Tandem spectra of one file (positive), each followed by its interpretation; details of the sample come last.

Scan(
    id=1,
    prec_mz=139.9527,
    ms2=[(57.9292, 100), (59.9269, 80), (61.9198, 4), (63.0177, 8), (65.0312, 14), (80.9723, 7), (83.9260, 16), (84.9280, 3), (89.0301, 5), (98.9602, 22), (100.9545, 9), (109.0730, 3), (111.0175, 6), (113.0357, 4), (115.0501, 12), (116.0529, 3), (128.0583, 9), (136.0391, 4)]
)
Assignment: Likely inorganic or metal-containing ion. A better scan would help confirm this. Estimated probability 0.78. RT = 7.7 min

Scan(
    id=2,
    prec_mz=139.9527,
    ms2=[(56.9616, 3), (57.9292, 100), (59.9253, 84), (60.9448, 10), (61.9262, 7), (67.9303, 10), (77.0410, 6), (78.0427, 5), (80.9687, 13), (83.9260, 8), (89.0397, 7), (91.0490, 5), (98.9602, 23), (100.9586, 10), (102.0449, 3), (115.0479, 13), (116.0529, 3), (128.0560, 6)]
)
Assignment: Likely inorganic or metal-containing ion. A better scan would help confirm this. Estimated probability 0.78. RT = 7.3 min

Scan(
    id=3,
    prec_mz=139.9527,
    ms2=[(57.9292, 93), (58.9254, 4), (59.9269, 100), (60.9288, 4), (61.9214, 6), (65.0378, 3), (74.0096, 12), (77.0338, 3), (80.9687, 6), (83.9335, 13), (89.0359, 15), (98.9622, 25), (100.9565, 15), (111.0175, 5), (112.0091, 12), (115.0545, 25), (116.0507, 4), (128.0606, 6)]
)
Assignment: Likely inorganic or metal-containing ion. Estimated probability 0.80. RT = 7.3 min

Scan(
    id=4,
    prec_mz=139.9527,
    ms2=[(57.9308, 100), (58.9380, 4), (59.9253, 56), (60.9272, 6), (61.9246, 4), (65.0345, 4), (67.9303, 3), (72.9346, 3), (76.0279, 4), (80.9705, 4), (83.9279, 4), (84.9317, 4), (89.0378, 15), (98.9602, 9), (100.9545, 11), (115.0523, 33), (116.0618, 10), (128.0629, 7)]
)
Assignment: Likely inorganic or metal-containing ion. A better scan would help confirm this. Estimated probability 0.78. RT = 6.9 min

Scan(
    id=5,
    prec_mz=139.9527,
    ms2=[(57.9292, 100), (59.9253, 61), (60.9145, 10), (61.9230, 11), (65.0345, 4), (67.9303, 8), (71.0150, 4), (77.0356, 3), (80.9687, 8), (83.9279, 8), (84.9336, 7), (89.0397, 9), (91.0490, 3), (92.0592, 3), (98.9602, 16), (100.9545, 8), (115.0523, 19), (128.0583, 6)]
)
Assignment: Likely inorganic or metal-containing ion. A better scan would help confirm this. Estimated probability 0.78. RT = 7.4 min

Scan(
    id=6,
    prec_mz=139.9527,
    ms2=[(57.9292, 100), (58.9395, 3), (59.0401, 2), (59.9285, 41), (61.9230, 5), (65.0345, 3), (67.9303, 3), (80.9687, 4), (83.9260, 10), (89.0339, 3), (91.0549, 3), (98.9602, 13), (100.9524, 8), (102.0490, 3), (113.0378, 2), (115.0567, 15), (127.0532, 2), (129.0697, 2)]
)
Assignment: Likely inorganic or metal-containing ion. A better scan would help confirm this. Estimated probability 0.78. RT = 7.2 min

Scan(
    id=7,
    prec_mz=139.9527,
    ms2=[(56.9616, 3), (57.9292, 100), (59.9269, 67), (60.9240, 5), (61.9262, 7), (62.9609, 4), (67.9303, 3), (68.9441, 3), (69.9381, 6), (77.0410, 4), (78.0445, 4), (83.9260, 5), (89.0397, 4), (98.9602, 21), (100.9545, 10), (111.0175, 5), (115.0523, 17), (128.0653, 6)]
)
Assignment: Likely inorganic or metal-containing ion. A better scan would help confirm this. Estimated probability 0.78. RT = 7.4 min

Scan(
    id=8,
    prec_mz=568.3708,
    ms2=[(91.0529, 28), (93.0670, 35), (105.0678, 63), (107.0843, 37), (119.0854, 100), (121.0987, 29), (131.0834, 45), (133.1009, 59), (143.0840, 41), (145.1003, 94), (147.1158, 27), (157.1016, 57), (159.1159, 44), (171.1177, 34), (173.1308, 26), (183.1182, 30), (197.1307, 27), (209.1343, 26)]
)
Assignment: No confident formula. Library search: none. RT = 6.8 min

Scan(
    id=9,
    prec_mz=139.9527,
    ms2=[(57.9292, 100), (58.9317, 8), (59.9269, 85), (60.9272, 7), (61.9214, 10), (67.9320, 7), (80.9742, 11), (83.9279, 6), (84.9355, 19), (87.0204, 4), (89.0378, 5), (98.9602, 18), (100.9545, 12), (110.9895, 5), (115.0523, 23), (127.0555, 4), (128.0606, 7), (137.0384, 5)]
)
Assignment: Likely inorganic or metal-containing ion. A better scan would help confirm this. Estimated probability 0.78. RT = 7.3 min

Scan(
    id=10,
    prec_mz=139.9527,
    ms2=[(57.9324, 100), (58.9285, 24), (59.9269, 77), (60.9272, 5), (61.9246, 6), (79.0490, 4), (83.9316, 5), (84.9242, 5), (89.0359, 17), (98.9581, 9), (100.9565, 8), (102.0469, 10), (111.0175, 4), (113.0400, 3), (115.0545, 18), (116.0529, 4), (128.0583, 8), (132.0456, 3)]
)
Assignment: Likely inorganic or metal-containing ion. A better scan would help confirm this. Estimated probability 0.78. RT = 7.0 min

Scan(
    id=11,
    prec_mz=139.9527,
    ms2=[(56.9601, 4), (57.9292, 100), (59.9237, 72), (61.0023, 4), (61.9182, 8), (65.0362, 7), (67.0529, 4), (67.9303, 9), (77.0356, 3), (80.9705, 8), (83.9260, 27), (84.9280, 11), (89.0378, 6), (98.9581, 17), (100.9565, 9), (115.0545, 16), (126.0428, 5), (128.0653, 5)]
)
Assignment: Likely inorganic or metal-containing ion. A better scan would help confirm this. Estimated probability 0.78. RT = 7.1 min

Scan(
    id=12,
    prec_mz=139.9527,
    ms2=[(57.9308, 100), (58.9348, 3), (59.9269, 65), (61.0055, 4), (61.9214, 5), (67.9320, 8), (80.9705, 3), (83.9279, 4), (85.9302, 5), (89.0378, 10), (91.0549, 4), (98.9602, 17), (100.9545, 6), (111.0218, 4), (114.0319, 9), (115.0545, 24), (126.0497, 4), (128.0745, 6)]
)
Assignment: Likely inorganic or metal-containing ion. A better scan would help confirm this. Estimated probability 0.78. RT = 7.1 min

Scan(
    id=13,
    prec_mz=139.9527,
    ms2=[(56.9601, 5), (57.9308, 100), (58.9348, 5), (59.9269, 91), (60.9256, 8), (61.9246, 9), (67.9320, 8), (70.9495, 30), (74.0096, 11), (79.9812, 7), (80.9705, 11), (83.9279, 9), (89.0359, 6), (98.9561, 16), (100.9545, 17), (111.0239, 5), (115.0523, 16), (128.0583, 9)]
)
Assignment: Likely inorganic or metal-containing ion. A better scan would help confirm this. Estimated probability 0.78. RT = 7.3 min

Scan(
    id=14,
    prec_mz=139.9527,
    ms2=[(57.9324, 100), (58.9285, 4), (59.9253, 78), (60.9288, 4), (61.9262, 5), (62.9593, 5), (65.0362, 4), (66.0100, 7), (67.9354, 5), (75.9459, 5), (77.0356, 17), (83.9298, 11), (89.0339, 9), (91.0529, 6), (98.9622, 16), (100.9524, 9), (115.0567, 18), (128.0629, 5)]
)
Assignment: Likely inorganic or metal-containing ion. A better scan would help confirm this. Estimated probability 0.78. RT = 7.6 min

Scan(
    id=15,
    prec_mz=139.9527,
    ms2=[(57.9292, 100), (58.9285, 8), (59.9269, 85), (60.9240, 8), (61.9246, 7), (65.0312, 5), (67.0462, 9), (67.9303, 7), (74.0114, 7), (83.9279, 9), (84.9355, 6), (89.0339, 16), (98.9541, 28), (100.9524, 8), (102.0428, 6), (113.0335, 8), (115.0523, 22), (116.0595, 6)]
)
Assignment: Likely inorganic or metal-containing ion. A better scan would help confirm this. Estimated probability 0.78. RT = 7.1 min

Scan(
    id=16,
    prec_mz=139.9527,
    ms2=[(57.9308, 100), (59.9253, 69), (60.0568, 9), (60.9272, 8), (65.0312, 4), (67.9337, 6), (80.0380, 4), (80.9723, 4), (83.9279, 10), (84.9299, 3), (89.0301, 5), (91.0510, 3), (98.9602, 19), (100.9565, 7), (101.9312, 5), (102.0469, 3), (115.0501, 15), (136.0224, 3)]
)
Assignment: Likely inorganic or metal-containing ion. A better scan would help confirm this. Estimated probability 0.78. RT = 7.7 min

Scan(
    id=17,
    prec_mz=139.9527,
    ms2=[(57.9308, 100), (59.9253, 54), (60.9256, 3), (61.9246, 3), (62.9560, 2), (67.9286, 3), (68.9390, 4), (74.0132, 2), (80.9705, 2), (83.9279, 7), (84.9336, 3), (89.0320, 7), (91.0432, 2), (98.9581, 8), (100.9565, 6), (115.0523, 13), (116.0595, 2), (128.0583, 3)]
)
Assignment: Likely inorganic or metal-containing ion. A better scan would help confirm this. Estimated probability 0.78. RT = 7.0 min

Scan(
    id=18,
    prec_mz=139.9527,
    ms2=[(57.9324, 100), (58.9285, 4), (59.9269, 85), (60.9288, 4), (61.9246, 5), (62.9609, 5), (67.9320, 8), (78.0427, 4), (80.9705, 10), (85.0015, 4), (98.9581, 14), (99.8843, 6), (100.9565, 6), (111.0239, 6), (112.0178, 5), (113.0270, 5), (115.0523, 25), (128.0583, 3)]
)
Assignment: Likely inorganic or metal-containing ion. A better scan would help confirm this. Estimated probability 0.78. RT = 7.4 min

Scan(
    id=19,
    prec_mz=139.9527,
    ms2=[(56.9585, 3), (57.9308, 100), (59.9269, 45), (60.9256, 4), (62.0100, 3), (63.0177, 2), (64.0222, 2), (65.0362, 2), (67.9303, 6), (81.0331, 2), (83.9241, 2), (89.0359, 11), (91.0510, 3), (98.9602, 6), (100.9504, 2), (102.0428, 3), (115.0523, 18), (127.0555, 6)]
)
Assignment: Likely inorganic or metal-containing ion. Estimated probability 0.80. RT = 6.9 min

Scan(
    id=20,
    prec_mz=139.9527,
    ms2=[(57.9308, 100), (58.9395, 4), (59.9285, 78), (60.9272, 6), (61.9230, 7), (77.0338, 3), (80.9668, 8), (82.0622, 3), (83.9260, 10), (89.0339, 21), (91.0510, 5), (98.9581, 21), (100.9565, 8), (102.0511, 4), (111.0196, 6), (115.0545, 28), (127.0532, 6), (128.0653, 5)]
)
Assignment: Likely inorganic or metal-containing ion. Estimated probability 0.80. RT = 7.1 min

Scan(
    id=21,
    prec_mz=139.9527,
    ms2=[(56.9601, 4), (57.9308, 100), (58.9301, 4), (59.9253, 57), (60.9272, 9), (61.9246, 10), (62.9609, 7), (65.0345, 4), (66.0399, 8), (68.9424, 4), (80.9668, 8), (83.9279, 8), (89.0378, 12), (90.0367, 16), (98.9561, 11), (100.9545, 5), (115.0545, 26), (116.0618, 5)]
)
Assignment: Likely inorganic or metal-containing ion. A better scan would help confirm this. Estimated probability 0.78. RT = 7.2 min

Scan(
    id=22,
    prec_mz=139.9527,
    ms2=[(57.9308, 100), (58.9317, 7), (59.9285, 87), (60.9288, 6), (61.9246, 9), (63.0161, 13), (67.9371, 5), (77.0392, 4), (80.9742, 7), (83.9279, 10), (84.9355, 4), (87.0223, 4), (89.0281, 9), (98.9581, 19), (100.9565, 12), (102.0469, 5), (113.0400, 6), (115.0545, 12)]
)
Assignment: Likely inorganic or metal-containing ion. A better scan would help confirm this. Estimated probability 0.78. RT = 7.6 min

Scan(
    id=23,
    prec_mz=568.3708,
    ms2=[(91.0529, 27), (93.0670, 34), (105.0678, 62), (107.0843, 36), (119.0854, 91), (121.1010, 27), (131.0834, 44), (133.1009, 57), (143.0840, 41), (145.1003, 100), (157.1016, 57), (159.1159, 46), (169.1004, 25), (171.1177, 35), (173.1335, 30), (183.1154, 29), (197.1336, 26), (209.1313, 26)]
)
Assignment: No confident formula. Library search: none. RT = 6.8 min

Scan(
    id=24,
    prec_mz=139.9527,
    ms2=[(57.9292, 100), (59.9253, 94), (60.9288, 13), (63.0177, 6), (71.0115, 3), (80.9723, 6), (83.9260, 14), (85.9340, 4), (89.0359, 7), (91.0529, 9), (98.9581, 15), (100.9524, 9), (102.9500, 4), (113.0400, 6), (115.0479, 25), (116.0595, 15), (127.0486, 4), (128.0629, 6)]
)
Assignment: Likely inorganic or metal-containing ion. A better scan would help confirm this. Estimated probability 0.78. RT = 7.2 min

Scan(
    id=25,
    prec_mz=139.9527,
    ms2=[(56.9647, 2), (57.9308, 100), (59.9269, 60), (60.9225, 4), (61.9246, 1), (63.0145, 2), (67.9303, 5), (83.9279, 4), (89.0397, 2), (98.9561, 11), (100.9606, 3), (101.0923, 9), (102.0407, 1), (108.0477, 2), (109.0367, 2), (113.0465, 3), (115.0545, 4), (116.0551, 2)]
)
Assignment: Likely inorganic or metal-containing ion. A better scan would help confirm this. Estimated probability 0.78. RT = 7.6 min

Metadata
Source: Tasmannia piperita
Instrument: Xevo G2 XS Tof
Preparation in this study: Plant extract analysed by UPLC-QTOF (Xevo G2 XS) in data-dependent acquisition mode.
Material: plant extract
Project: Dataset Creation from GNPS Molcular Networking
